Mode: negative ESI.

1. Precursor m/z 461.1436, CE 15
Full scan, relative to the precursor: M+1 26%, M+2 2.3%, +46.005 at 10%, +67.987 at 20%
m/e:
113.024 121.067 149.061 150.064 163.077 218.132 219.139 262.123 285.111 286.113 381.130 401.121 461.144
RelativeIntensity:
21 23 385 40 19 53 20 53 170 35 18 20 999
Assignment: Tentatively gamma-CEHC glucuronide, Cc1c(OC2OC(C(=O)O)C(O)C(O)C2O)cc2c(c1C)OC(C)(CCC(=O)O)CC2 or a related isomer (C21H28O10, [M+Na-2H]-). This ion alone may not settle the call. tR 339 s.
Peak assignments: 113.024: C5H5O3- | 121.067: C8H9O- | 149.061: C9H9O2- | 163.077: C10H11O2- | 285.111: C15H18NaO4- | 381.130: C20H22NaO6- (loss of CH4O4) | 401.121: C19H22NaO8- (loss of C2H4O2) | 461.144: precursor

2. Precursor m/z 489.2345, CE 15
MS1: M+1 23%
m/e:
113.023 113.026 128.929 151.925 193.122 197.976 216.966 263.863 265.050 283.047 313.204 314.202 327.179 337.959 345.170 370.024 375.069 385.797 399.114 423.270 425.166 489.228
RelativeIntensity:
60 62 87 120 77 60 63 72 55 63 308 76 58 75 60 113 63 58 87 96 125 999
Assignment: Precursor loses C6H8O6 to 313.204. tR 350 s.

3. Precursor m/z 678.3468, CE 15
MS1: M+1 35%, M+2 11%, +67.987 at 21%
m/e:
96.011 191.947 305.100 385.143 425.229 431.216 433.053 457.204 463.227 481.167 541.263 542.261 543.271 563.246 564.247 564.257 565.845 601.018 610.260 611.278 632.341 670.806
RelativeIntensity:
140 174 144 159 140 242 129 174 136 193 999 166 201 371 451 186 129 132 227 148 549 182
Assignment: Ion formula probably C33H53NNaO12-. This ion alone may not settle the call. tR 355 s.
Peak assignments: 425.229: C24H34NaO5- | 431.216: C17H35O12- | 457.204: C20H34NaO10- | 481.167: C21H30NaO11- | 563.246: C27H40NaO11- | 564.247: C26H39NNaO11- | 632.341: C32H51NNaO10- (loss of CH2O2)

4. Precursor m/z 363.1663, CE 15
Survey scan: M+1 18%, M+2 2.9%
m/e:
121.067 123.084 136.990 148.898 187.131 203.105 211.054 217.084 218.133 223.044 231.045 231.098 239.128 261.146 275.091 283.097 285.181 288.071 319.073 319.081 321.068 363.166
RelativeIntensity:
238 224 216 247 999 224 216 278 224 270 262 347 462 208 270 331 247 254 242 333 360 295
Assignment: Unknown. tR 355 s.

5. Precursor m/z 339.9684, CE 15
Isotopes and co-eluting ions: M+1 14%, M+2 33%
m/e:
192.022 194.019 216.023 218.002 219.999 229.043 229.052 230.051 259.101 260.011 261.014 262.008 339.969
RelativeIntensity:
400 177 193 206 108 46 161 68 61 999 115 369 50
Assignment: Ion formula probably C13H7ClNO6S-. tR 370 s.
Peak assignments: 192.022: C10H7ClNO- | 216.023: C12H7ClNO- | 218.002: C11H5ClNO2- | 260.011: C13H7ClNO3- (loss of SO3) | 339.969: precursor

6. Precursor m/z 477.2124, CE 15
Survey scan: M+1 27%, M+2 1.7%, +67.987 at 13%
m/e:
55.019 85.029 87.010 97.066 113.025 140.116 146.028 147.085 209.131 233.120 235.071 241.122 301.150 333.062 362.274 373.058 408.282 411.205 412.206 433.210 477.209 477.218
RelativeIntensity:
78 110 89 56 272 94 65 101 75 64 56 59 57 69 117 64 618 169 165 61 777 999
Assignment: Unassigned. tR 379 s.

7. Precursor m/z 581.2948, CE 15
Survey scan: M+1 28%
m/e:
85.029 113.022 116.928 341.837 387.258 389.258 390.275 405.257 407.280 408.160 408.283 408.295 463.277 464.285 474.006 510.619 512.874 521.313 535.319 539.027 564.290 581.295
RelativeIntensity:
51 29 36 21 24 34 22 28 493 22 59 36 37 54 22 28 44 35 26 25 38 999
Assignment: Ion C30H45O11-, likely [M-H]- of C30H46O11; structure open. This scan alone may not settle the call. tR 405 s.
Peak assignments: 85.029: C4H5O2- | 387.258: C24H35O4- | 389.258: C20H37O7- | 407.280: C24H39O5- | 581.295: precursor

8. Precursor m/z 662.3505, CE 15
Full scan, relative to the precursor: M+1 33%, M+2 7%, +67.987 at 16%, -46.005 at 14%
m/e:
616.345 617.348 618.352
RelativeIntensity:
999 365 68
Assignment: Ion formula probably C33H53NNaO11-. This ion alone may not settle the call. tR 408 s.
Peak assignments: 616.345: C32H51NNaO9- (loss of CH2O2)

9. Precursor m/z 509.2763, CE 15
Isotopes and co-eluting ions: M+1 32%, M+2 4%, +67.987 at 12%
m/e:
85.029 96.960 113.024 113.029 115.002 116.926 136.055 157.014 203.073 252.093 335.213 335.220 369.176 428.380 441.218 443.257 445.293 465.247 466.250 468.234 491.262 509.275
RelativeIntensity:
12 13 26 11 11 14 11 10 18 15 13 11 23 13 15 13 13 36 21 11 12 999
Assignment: Ion formula probably C27H41O9-. This scan alone may not settle the call. tR 434 s.

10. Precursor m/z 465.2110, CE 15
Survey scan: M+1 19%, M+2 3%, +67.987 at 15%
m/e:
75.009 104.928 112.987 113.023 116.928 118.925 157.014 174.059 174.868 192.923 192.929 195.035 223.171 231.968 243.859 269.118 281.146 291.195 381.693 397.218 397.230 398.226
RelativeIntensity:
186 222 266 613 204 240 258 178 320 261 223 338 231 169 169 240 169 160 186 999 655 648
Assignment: Ion formula probably C22H34NaO9-. This ion alone may not settle the call. Much of the strong signal is not assigned to this ion. tR 473 s.

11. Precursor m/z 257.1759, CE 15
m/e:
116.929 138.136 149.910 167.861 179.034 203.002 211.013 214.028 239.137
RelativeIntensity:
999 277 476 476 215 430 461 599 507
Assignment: Ion formula probably C14H25O4-. Much of the strong signal is not assigned to this ion. The spectrum may be mixed. tR 507 s.

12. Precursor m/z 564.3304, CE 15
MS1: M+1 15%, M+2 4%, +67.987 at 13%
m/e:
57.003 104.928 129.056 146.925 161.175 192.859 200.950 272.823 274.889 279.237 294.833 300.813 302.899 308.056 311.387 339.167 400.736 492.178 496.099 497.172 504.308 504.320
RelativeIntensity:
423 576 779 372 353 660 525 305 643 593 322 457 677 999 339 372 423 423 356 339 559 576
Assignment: Ion formula probably C27H51NO9P-. Much of the strong signal is not assigned to this ion. tR 513 s.

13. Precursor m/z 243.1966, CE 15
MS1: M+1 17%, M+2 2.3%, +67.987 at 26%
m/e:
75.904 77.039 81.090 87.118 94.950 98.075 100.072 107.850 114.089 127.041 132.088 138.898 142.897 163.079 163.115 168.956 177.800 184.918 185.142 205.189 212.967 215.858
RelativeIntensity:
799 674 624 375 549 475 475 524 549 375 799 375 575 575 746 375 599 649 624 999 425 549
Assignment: Ion formula probably C14H27O3-. Much of the strong signal is not assigned to this ion. tR 528 s.

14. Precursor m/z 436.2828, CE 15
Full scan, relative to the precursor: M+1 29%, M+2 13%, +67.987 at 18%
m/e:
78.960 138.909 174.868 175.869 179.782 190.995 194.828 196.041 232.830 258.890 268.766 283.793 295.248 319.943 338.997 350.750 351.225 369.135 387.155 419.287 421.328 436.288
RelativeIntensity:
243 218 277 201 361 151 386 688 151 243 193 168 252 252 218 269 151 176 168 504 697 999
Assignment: Composition C21H43NO6P-; not identified further. This scan alone may not settle the call. Much of the strong signal is not assigned to this ion. tR 538 s.

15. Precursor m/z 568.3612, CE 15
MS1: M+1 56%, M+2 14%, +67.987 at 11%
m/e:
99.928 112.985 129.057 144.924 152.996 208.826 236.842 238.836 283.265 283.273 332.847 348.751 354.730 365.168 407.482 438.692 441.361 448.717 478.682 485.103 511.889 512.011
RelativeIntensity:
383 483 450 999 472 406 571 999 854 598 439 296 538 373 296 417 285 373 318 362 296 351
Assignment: Ion formula probably C27H55NO9P-. Much of the strong signal is not assigned to this ion. tR 567 s.

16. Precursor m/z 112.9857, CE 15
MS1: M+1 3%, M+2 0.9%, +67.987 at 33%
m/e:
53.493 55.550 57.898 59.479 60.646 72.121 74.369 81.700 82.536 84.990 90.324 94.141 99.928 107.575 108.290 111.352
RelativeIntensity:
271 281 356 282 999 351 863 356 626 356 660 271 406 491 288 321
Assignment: Composition C2F3O2-; not identified further. Much of the strong signal is not assigned to this ion. tR 681 s.

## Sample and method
Instrument: Waters SYNAPT G2-S
